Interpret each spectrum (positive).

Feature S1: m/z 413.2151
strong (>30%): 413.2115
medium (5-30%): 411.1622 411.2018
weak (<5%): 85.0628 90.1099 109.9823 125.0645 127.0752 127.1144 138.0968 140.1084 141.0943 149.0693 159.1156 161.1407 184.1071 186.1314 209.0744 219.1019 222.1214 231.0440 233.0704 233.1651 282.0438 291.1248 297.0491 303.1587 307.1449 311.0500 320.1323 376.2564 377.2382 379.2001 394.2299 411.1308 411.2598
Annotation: Best ion formula, uncertain: C19H34NaO8+. This ion alone may not settle the call. RT 3.8 min.

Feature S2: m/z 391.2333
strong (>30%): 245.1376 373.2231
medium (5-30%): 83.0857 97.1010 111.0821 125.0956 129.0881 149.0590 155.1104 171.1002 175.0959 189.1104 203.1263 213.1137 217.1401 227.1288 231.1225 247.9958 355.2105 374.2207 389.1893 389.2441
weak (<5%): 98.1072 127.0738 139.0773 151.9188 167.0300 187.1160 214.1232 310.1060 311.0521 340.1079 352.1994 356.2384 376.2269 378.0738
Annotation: Best ion formula, uncertain: C19H35O8+. RT 3.8 min.

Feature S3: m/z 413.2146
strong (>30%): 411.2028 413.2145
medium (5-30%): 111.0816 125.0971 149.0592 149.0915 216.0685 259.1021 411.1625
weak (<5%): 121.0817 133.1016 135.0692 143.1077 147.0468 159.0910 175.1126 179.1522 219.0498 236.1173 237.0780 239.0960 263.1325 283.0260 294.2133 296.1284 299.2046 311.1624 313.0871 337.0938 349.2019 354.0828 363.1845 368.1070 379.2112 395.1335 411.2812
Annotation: Best ion formula, uncertain: C19H34NaO8+. This ion alone may not settle the call. RT 3.8 min.

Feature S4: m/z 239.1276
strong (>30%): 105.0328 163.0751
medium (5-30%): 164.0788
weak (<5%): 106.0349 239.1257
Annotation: C13H19O4+; most likely C13H18O4 as [M+H]+. No structure assigned. Class: Benzene and substituted derivatives. A better scan would help confirm this. (p = 0.93). RT 3.8 min.
Structure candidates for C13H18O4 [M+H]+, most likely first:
  1-(2-hydroxypropoxy)propan-2-yl benzoate, CC(O)COCC(C)OC(=O)c1ccccc1 0.17
  1-(1-hydroxypropan-2-yloxy)propan-2-yl benzoate, CC(CO)OCC(C)OC(=O)c1ccccc1 0.08
  2-(2-hydroxypropoxy)propyl benzoate, CC(O)COC(C)COC(=O)c1ccccc1 0.08
  3-(3-hydroxypropoxy)propyl benzoate, O=C(OCCCOCCCO)c1ccccc1 0.05
  2-(1-hydroxypropan-2-yloxy)propyl benzoate, CC(CO)OC(C)COC(=O)c1ccccc1 0.04
  something else 0.58

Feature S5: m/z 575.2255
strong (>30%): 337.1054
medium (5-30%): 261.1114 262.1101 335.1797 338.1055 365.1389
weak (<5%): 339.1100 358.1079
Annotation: Best ion formula, uncertain: C31H36NaO9+. (p = 0.60). RT 3.8 min.

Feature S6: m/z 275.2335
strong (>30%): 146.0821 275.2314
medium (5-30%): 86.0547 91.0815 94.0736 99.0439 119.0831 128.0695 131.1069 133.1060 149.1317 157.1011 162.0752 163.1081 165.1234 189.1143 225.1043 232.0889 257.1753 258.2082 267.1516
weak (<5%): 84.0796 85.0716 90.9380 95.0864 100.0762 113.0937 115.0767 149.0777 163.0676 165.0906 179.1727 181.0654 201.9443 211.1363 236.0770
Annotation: Best ion formula, uncertain: C14H31N2O3+. A better scan would help confirm this. RT 3.8 min.

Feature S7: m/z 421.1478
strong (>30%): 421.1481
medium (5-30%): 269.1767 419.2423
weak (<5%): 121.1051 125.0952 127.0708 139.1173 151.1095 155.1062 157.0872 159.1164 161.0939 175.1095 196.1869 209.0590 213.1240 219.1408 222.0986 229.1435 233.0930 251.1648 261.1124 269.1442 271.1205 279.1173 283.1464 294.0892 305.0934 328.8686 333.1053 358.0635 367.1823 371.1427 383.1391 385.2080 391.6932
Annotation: Best ion formula, uncertain: C20H22N4NaO5+. This ion alone may not settle the call. (p = 0.63). RT 3.8 min.

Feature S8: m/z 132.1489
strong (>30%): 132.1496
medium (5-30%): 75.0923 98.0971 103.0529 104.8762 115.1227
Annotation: C6H18N3+; most likely C6H17N3 as [M+H]+. No structure assigned. RT 3.9 min.

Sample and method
Organism or sample type: Homo sapiens
MS platform: maXis
Material: feces
Study: Danone fermentation study
Repository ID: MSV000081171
